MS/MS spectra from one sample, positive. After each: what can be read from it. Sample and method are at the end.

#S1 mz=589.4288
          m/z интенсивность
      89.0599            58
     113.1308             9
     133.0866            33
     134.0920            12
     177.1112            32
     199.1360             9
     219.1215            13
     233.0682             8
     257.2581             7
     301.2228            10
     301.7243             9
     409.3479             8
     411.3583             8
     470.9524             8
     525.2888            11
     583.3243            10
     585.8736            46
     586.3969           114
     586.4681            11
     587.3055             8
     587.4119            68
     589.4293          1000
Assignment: Tentative composition C30H62NaO9+. A better scan would help confirm this. Retention time: 6.6 min.

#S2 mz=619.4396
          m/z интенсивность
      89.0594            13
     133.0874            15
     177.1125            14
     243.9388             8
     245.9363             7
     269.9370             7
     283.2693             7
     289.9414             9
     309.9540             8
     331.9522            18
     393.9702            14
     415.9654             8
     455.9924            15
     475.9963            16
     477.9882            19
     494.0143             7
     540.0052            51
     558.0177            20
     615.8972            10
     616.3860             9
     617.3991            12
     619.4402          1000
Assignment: Ion formula C31H64NaO10+; adduct and structure open. This ion alone may not settle the call. Retention time: 6.6 min.

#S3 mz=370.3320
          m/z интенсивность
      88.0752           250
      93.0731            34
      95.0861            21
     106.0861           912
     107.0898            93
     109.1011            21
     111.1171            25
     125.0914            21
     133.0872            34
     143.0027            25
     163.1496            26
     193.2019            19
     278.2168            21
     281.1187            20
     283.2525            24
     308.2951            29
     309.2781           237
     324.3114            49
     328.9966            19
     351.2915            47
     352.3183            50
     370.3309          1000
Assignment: Likely the lipid FA 18:1 amide of diethanolamine (C22H43NO3, [M+H]+). Retention time: 6.6 min.
Annotated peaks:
- 370.3309 = C22H44NO3+ (precursor)
- 309.2781 = C20H37O2+ (C2H7NO lost)
- 106.0861 = C4H12NO2+
- 88.0752 = C4H10NO+

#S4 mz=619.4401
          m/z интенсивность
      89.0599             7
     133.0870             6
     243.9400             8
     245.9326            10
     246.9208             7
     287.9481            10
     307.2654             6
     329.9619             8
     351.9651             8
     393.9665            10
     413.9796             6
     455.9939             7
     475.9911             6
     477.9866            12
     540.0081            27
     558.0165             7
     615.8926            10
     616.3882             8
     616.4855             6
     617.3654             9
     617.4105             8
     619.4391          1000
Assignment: Ion formula C31H64NaO10+; adduct and structure open. This ion alone may not settle the call. Retention time: 6.6 min.

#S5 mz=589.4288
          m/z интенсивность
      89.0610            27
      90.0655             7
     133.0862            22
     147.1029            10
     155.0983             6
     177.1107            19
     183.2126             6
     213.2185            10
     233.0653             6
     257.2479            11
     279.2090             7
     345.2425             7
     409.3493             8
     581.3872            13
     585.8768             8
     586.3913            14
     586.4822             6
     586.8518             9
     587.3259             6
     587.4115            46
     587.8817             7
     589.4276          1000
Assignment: Tentative composition C30H62NaO9+. Retention time: 6.6 min.

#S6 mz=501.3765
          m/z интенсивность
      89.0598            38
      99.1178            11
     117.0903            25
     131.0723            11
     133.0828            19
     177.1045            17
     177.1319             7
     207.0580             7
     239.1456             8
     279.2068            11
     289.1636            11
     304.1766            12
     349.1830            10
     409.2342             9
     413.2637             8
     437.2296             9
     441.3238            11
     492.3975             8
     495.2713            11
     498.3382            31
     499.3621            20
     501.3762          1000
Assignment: Tentative composition C26H54NaO7+. A better scan would help confirm this. Retention time: 6.7 min.

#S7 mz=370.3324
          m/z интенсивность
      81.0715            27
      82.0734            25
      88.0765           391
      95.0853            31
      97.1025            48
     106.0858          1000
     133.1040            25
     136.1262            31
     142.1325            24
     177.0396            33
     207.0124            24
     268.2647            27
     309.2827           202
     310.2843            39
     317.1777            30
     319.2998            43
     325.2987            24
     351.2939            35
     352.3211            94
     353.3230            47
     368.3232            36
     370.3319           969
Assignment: Ion formula C22H44NO3+; adduct and structure open. A better scan would help confirm this. Retention time: 6.7 min.
Annotated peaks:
- 370.3319 = C22H44NO3+ (precursor)
- 352.3211 = C22H42NO2+ (H2O lost)
- 106.0858 = C4H12NO2+
- 88.0765 = C4H10NO+

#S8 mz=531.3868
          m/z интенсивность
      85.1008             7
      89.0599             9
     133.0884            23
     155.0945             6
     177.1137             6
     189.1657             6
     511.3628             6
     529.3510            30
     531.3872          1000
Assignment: Ion formula C27H56NaO8+; adduct and structure open. This ion alone may not settle the call. Retention time: 6.7 min.

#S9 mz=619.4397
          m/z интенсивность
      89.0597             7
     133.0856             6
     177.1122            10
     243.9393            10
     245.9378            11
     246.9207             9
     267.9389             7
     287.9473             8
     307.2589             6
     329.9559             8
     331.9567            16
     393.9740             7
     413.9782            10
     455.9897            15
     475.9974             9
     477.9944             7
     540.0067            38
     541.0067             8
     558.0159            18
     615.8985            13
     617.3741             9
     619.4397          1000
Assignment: Ion formula C31H64NaO10+; adduct and structure open. This ion alone may not settle the call. Retention time: 6.7 min.

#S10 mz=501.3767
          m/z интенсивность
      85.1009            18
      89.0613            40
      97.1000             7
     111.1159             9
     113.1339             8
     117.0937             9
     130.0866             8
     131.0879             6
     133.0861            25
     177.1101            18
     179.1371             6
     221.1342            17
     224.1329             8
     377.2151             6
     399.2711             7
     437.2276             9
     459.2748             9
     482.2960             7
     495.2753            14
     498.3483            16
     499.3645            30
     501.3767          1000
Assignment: Tentative composition C26H54NaO7+. Retention time: 6.7 min.

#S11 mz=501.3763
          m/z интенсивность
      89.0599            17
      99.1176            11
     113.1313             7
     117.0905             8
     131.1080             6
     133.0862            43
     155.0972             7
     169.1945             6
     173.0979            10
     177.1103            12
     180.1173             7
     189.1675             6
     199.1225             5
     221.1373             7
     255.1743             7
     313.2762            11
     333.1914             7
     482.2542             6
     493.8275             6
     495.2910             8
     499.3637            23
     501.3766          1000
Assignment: Tentative composition C26H54NaO7+. Retention time: 6.7 min.

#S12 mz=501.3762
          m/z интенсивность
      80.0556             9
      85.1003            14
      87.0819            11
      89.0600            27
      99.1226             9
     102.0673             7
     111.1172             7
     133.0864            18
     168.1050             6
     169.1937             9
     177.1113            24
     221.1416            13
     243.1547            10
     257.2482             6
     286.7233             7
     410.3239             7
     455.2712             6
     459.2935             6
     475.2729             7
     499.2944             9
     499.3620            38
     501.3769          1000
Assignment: Likely formula C26H54O7 ([M+Na]+, ion C26H54NaO7+). Retention time: 6.7 min.

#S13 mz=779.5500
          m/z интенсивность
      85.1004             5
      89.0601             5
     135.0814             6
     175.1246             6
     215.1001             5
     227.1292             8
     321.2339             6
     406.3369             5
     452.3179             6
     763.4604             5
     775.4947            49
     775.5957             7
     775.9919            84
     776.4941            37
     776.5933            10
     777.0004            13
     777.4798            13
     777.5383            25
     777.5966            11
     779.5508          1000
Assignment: Small ions: 89.0601 C4H9O2+, 85.1004 C6H13+. Retention time: 6.8 min.

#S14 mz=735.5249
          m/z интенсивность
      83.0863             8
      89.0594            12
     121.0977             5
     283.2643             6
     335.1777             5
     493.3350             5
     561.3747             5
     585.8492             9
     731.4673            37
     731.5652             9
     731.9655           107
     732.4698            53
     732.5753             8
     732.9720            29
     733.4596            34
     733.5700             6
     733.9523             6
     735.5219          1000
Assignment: Tentative composition C37H76NaO12+. This ion alone may not settle the call. Retention time: 6.8 min.

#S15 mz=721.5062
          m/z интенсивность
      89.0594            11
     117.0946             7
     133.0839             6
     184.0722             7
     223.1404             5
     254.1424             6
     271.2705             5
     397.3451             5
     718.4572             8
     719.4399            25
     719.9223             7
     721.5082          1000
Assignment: Tentative composition C36H74NaO12+. This ion alone may not settle the call. Retention time: 6.8 min.

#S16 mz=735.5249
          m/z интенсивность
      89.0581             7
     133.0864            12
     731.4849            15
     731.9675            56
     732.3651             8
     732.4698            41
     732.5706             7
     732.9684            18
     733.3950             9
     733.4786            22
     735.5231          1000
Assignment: Tentative composition C37H76NaO12+. This ion alone may not settle the call. Retention time: 6.8 min.

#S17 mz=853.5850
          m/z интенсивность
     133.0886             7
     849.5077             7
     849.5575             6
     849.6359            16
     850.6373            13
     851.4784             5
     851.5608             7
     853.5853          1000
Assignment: Tentative composition C42H86NaO15+. This ion alone may not settle the call. Retention time: 6.8 min.

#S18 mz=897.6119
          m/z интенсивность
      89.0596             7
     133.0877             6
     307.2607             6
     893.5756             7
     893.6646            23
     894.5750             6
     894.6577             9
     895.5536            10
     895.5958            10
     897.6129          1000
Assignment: Tentative composition C44H90NaO16+. This ion alone may not settle the call. Retention time: 6.8 min.

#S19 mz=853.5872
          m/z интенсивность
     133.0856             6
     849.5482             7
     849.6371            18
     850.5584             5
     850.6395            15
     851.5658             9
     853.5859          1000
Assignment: Tentative composition C42H86NaO15+. This ion alone may not settle the call. Retention time: 6.8 min.

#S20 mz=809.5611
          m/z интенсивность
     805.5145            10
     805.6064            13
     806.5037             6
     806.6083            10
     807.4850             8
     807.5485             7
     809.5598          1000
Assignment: Tentative composition C43H83KN2O7P+. This ion alone may not settle the call. Retention time: 6.8 min.

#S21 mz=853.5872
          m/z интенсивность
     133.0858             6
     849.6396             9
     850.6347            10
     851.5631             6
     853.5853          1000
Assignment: Tentative composition C42H86NaO15+. This ion alone may not settle the call. Retention time: 6.8 min.

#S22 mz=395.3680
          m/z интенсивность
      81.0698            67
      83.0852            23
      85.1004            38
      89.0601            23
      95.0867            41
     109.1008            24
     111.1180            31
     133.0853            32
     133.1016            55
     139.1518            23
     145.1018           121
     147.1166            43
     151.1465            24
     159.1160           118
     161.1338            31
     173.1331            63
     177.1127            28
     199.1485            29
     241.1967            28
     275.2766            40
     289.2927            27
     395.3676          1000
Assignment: Ion formula C29H47+; adduct and structure open. A better scan would help confirm this. Retention time: 6.9 min.
Annotated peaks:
- 395.3676 = C29H47+ (precursor)
- 199.1485 = C15H19+ (C14H28 lost)
- 173.1331 = C13H17+
- 159.1160 = C12H15+
- 147.1166 = C11H15+
- 145.1018 = C11H13+
- 133.1016 = C10H13+
- 109.1008 = C8H13+
- 85.1004 = C6H13+
- 83.0852 = C6H11+
- 81.0698 = C6H9+
